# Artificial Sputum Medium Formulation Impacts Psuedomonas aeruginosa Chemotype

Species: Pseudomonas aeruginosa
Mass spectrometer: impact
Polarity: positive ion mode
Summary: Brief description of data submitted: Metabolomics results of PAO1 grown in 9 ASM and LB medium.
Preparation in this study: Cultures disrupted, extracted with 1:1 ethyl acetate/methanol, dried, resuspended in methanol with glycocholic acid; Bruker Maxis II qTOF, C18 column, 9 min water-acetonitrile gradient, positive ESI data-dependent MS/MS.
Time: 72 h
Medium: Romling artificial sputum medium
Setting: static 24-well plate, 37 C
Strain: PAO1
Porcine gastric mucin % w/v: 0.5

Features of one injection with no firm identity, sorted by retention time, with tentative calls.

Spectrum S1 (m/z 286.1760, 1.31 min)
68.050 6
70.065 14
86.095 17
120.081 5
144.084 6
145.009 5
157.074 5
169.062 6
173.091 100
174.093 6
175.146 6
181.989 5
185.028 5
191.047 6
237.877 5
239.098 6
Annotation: Likely formula C13H23N3O4 ([M+H]+, ion C13H24N3O4+). This scan alone may not settle the call.
Possible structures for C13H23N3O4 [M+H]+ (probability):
- Ile-Pro-Gly, CCC(C)C(N)C(=O)N1CCCC1C(=O)NCC(=O)O, p=0.11
- Leu-Pro-Gly, CC(C)CC(N)C(=O)N1CCCC1C(=O)NCC(=O)O, p=0.10
- CC(C)CC(N)C(=O)NCC(=O)N1CCCC1C(=O)O, p=0.10
- Ile-Gly-Pro, CCC(C)C(N)C(=O)NCC(=O)N1CCCC1C(=O)O, p=0.10
- none of these, p=0.59

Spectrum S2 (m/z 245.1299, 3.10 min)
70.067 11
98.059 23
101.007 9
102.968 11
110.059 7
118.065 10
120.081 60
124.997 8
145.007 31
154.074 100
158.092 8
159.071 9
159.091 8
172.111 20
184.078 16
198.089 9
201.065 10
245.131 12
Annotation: By mass alone: 120.081 C8H10N+, 118.065 C8H8N+. Formula: undetermined. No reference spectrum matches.

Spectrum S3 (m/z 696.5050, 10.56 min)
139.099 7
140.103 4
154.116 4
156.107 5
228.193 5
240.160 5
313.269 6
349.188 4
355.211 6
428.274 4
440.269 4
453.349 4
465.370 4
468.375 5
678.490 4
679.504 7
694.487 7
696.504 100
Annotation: Tentative composition C39H70NO9+. This scan alone may not settle the call.

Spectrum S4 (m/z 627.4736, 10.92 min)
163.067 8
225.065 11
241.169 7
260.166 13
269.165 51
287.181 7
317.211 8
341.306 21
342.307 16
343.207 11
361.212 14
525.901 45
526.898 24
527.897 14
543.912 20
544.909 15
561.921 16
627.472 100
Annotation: Formula: undetermined. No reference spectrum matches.
